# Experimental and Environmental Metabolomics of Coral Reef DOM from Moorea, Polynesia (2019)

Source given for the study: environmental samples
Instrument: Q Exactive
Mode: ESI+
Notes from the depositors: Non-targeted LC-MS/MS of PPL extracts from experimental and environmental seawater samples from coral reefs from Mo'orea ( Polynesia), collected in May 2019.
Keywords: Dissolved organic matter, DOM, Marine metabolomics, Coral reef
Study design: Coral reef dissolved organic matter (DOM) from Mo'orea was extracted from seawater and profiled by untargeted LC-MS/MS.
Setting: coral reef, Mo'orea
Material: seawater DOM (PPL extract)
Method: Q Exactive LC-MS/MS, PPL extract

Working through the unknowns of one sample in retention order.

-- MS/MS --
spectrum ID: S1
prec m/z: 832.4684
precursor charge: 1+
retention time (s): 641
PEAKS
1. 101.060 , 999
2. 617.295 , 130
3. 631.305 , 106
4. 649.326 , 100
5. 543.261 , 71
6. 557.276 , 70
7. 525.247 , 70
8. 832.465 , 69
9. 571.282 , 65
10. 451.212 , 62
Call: By mass alone: 101.060 C5H9O2+. No confident formula. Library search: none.

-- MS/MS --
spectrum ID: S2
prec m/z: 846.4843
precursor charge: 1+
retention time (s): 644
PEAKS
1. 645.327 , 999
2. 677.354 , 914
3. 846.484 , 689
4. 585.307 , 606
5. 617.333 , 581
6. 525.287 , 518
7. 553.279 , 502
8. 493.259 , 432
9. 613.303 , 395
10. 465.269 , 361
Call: No confident formula. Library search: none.

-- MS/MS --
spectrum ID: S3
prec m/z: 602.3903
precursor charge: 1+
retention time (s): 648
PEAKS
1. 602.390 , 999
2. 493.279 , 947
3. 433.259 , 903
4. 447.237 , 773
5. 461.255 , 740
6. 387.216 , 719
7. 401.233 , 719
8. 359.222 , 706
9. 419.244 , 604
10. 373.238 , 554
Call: No confident formula. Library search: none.
